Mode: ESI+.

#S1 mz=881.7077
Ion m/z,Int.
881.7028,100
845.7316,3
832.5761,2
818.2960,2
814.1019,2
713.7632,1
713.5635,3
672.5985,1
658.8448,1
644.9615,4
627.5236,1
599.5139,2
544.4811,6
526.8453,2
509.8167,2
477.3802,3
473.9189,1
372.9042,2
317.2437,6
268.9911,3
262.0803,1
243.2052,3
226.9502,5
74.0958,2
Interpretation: Neutral losses: HCl to 845.7316. Fragments with one fitting formula: 74.0958 C4H12N+.

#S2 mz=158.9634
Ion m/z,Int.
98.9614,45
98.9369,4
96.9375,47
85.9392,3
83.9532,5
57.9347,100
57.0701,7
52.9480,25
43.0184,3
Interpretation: Reads as inorganic or metal-containing ion.

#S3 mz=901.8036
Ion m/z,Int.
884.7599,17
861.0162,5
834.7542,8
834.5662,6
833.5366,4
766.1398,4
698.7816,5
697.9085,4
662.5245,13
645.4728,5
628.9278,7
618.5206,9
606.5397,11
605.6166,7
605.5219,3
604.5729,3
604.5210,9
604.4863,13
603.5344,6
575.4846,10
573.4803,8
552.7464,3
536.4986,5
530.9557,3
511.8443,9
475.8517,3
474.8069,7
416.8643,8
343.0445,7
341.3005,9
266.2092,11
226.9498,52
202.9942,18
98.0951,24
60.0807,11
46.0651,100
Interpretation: Fragments with one fitting formula: 60.0807 C3H10N+, 46.0651 C2H8N+.

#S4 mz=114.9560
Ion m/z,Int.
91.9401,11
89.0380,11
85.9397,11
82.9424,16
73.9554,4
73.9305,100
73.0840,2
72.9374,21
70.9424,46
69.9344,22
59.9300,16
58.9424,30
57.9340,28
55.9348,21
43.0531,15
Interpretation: Reads as inorganic or metal-containing ion.

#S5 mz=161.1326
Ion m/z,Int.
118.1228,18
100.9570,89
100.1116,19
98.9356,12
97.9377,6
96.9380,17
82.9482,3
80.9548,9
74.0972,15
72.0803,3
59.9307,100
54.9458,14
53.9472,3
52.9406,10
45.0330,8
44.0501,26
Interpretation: No confident match or formula.

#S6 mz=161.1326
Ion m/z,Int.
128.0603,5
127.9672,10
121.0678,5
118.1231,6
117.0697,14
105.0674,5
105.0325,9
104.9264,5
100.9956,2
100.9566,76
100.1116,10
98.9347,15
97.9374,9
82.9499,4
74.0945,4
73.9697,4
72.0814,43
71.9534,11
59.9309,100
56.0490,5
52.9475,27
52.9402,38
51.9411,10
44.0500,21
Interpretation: Fragments with one fitting formula: 117.0697 C9H9+.

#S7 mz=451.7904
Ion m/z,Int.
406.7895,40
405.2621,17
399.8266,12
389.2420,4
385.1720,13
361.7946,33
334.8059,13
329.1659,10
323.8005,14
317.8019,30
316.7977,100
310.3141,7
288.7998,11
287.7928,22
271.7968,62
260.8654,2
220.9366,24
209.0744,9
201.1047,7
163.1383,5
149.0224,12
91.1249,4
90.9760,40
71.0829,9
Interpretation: Reads as inorganic or metal-containing ion.

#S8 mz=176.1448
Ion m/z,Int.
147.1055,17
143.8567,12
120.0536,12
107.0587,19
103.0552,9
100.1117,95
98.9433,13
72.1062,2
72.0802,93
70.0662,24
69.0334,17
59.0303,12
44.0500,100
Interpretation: Fragments with one fitting formula: 100.1117 C6H14N+, 72.0802 C4H10N+.

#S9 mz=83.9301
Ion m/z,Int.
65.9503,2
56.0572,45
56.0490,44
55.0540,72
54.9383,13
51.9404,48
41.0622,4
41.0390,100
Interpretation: Not annotated.

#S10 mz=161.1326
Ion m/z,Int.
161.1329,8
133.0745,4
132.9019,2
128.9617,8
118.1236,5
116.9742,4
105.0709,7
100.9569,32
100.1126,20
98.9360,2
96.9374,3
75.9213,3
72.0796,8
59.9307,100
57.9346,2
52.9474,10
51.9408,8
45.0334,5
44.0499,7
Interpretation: Unassigned.

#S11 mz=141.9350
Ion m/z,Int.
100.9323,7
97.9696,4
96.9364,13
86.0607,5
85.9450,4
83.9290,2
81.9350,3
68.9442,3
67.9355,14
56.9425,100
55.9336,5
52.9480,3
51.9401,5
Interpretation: Reads as inorganic or metal-containing ion.

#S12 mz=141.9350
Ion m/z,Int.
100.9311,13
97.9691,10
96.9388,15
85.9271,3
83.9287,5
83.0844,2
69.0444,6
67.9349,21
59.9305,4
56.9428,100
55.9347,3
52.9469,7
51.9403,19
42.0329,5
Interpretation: Reads as inorganic or metal-containing ion.

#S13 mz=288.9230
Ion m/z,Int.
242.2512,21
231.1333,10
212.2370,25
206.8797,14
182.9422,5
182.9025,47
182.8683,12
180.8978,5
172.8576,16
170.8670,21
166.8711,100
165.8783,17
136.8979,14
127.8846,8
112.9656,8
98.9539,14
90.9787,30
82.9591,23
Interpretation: Reads as inorganic or metal-containing ion.

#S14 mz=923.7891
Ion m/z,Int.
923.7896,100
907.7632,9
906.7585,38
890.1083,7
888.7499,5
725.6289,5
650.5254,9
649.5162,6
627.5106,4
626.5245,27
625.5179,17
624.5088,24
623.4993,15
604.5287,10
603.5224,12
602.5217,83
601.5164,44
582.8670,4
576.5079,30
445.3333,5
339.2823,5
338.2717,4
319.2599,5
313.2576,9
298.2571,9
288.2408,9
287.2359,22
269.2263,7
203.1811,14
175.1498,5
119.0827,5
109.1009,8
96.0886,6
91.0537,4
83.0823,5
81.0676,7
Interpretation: Fragments with one fitting formula: 109.1009 C8H13+, 91.0537 C7H7+.

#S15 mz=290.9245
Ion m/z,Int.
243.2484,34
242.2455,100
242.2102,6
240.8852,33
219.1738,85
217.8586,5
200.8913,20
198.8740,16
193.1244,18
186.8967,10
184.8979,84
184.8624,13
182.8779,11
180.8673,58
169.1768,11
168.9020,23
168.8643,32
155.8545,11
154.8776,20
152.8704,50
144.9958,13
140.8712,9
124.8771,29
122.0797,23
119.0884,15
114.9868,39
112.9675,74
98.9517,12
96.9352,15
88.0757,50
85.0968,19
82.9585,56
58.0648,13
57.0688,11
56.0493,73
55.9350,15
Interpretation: Fragments with one fitting formula: 88.0757 C4H10NO+, 58.0648 C3H8N+, 56.0493 C3H6N+.

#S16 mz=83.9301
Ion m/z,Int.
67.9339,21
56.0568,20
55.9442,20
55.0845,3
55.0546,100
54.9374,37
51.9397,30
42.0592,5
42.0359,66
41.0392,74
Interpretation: Reads as inorganic or metal-containing ion. A better scan would help confirm this.

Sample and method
Source: Homo sapiens
Mass spectrometer: 6545 Q-TOF LC/MS
Study: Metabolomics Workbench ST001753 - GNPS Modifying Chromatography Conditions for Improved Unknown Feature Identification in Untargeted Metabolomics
